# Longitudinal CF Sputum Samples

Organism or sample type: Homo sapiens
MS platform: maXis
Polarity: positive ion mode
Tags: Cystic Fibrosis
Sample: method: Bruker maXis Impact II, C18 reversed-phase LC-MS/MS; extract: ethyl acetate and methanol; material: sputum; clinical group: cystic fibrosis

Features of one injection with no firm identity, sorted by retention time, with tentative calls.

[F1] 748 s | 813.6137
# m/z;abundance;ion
184.0737;100;
146.9803;26;
810.6116;18;
811.5909;12;
752.5263;11;
185.0788;11;
753.5435;11;C43H78O8P+ loss of C2H8N2
751.5266;10;
627.5258;9;
809.5506;8;
606.5491;8;
607.5822;8;C43H75O+
629.5497;8;
630.5381;7;
86.1017;7;
157.1285;7;
697.4781;6;C39H70O8P+ loss of C6H16N2
754.5545;5;
628.5264;5;
747.5038;5;
750.5158;5;
624.5098;4;C37H71NO4P+ loss of C8H15NO4
753.6678;4;
757.5750;4;C43H82O8P+ loss of C2H4N2
Assignment: C45H86N2O8P+; most likely C45H82NO8P as [M+NH4]+. No structure assigned. A better scan would help confirm this.

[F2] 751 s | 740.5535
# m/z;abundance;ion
184.0737;100;
683.5025;11;C39H72O7P+ loss of C3H7N
186.0775;10;
670.6122;10;
185.0733;10;
164.0127;10;
439.3351;10;C26H48O3P+
225.1447;7;
535.5048;7;
681.4810;7;
611.3091;7;
235.2219;6;
409.2739;6;
599.4871;6;
603.5104;6;C35H72O5P+ loss of C7H7NO2
361.2713;6;
740.5566;6;C42H79NO7P+ (precursor)
208.1059;6;
234.1065;6;
537.5116;6;
203.0639;6;
682.4756;6;
429.2892;5;
356.0908;5;
279.2589;5;
209.1140;5;
227.1218;5;
387.2007;5;
Assignment: A weak lead: PC O-34:4, C42H78NO7P, [M+H]+. A better scan would help confirm this.

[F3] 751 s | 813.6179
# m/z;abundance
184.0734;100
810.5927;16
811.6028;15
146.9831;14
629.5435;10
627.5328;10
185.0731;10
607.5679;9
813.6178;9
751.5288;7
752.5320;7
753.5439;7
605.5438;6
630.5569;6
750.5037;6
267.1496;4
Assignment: Probably PC 38:3, C46H86NO8P, as [M+H]+. The selected precursor is its M+1 isotope peak.

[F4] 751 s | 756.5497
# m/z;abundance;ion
184.0728;100;
146.9816;23;
573.4821;20;
756.5468;16;C42H79NO8P+ (precursor)
697.4761;15;
551.5056;12;
698.4814;7;
552.5010;7;
574.4835;6;
361.2751;6;C23H37O3+
441.2339;6;
86.0971;5;C5H12N+
339.2906;4;C21H39O3+
Assignment: C42H79NO8P+; most likely C42H78NO8P as [M+H]+. No structure assigned. Class: Glycerophospholipids.

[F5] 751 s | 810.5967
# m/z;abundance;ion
184.0728;100;
146.9814;35;
625.5157;30;
808.5761;28;
749.5032;20;
810.5989;16;C46H85NO8P+ (precursor)
751.5160;12;
607.5576;10;
603.5320;10;C39H71O4+
753.5237;8;
605.5468;8;C39H73O4+
754.5436;6;
752.5462;6;
627.5286;6;
147.0112;5;
753.5654;5;
750.4924;5;
629.6227;4;C43H81O2+ loss of C3H4NO6P
237.1138;4;
253.1891;4;
284.1875;4;
628.5291;4;C40H70NO4+ loss of C6H15O4P
Assignment: Probably PC 38:4, C46H84NO8P, as [M+H]+.

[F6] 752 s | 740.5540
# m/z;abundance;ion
184.0735;100;
683.5065;18;
185.0764;17;
603.5454;16;C36H76O4P+ loss of C6H3NO3
681.4762;15;
165.1634;9;C12H21+
115.0792;8;
146.9799;8;
125.0025;8;
571.4670;8;
740.5522;7;C42H79NO7P+ (precursor)
682.5014;7;
736.6074;7;
737.6419;7;
205.0415;7;
104.1057;7;
537.5082;7;
186.0738;7;
86.0955;6;C5H12N+
557.4844;6;
670.5870;6;
175.1301;6;
123.1187;6;
392.2599;6;C26H34NO2+
439.3446;6;
559.4950;6;
603.5094;6;C35H72O5P+ loss of C7H7NO2
181.0793;6;
Assignment: Probably PC O-34:4, C42H78NO7P, as [M+H]+.

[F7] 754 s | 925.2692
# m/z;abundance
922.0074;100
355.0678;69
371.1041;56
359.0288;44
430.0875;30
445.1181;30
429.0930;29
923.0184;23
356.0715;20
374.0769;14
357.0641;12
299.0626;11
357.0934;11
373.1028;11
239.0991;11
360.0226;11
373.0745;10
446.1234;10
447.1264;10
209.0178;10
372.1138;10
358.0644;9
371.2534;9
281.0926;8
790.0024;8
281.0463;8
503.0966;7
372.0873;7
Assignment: Likely siloxane background ion.

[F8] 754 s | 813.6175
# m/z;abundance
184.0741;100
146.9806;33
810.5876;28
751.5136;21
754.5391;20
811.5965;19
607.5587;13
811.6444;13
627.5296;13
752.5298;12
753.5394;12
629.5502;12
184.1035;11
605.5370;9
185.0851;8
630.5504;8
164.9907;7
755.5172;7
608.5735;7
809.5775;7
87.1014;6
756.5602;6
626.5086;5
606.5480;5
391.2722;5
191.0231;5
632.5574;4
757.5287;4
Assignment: Probably PC 38:3, C46H86NO8P, as [M+H]+. The selected precursor is its M+1 isotope peak.
